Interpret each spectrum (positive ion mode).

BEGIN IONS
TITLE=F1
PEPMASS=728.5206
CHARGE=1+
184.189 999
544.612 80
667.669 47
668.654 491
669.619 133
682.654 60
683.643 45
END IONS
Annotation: Tentative composition C40H75NO8P+. Some main peaks are unassigned, so the spectrum may be mixed. Retention time: 48.8 min.

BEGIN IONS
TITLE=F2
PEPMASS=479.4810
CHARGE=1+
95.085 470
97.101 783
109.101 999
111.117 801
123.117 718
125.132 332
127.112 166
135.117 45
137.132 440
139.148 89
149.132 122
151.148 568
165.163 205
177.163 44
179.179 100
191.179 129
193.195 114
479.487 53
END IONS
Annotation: By mass alone: 151.148 C11H19+, 123.117 C9H15+, 111.117 C8H15+, 109.101 C8H13+, 97.101 C7H13+. Ranked ion formulas (unconfirmed): C32H63O2+ (score 0.76, explains 100%). Retention time: 48.8 min.

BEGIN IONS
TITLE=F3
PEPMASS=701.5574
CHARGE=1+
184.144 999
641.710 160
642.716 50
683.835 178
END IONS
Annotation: Ion formula C39H78N2O6P+; adduct and structure open. A better scan would help confirm this. Some main peaks are unassigned, so the spectrum may be mixed. Retention time: 48.9 min.

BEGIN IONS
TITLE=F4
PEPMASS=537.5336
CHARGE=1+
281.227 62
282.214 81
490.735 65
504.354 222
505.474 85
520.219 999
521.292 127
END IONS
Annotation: Tentative composition C34H69N2O2+. A better scan would help confirm this. Retention time: 48.9 min.

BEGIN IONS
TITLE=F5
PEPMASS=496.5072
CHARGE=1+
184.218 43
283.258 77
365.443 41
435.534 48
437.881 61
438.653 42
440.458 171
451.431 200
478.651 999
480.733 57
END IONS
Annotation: Tentative composition C32H66NO2+. A better scan would help confirm this. Retention time: 48.9 min.

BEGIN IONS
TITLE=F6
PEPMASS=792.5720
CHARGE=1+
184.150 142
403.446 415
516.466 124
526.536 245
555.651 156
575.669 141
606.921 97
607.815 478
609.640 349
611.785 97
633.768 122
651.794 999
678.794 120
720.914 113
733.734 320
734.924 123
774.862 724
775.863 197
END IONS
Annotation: Tentative composition C42H83NO10P+. Some main peaks are unassigned, so the spectrum may be mixed. Retention time: 49.0 min.

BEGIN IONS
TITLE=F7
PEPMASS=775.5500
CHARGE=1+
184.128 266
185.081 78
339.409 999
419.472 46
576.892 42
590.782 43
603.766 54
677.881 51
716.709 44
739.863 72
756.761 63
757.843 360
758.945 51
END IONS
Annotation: Tentative composition C42H80O10P+. A better scan would help confirm this. Some main peaks are unassigned, so the spectrum may be mixed. Retention time: 49.1 min.

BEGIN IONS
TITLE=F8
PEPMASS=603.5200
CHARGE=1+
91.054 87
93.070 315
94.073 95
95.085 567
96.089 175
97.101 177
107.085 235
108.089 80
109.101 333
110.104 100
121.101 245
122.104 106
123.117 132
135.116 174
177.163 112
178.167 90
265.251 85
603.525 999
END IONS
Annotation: By mass alone: 121.101 C9H13+, 109.101 C8H13+, 107.085 C8H11+, 95.085 C7H11+, 93.070 C7H9+. Ranked ion formulas (unconfirmed): C35H71O7+ (score 0.10, explains 71%). Retention time: 49.1 min.

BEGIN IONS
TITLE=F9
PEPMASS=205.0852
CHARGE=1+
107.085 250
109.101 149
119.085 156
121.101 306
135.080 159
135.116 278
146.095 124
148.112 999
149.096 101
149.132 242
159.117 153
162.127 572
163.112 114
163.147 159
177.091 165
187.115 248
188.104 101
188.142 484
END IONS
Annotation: Precursor loses CO to 177.091, C3H2O3 to 119.085. Tentative composition C12H13O3+. This spectrum alone may not be enough to confirm it. Retention time: 49.3 min.

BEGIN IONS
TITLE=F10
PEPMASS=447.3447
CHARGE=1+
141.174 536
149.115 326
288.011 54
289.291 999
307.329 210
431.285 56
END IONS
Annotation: Tentative composition C28H47O4+. A better scan would help confirm this. Some main peaks are unassigned, so the spectrum may be mixed. Retention time: 49.3 min.

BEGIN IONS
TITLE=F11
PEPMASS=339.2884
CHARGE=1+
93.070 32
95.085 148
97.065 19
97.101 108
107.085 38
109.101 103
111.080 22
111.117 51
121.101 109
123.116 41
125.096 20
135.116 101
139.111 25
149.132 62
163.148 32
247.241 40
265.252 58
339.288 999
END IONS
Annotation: C21H39O3+; most likely C21H40O4 as [M+H-H2O]+. No structure assigned. Confidence 0.84. Retention time: 49.4 min.

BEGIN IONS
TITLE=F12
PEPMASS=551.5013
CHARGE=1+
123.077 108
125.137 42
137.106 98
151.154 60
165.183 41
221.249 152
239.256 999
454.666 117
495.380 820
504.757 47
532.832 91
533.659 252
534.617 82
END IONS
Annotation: Ion formula C35H67O4+; adduct and structure open. A better scan would help confirm this. Retention time: 49.4 min.

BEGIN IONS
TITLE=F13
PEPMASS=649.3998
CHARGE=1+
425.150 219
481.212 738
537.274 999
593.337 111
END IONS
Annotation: Precursor loses C4H8 to 593.337. Ranked ion formulas (unconfirmed): C40H58O5P+ (score 0.18, explains 100%); C29H61O15+ (score 0.11, explains 96%). Retention time: 49.4 min.

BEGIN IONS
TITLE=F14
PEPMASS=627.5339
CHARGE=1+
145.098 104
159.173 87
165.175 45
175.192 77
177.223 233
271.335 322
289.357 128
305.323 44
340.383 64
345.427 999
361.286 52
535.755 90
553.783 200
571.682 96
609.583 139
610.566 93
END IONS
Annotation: Tentative composition C41H71O4+. Retention time: 49.5 min.

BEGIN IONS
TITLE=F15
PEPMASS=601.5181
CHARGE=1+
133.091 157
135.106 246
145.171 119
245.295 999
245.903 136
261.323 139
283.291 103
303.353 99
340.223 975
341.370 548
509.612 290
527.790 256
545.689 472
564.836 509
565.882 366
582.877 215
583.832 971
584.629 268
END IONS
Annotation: Tentative composition C39H69O4+. A better scan would help confirm this. Some main peaks are unassigned, so the spectrum may be mixed. Retention time: 49.5 min.

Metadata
Organism or sample type: Homo sapiens
Acquired on: LTQ Orbitrap Velos
Time: 12 h
Treatment: icMERS-CoV infection
Method: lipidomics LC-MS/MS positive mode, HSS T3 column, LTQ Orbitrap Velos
Material: primary human airway epithelial cells
Data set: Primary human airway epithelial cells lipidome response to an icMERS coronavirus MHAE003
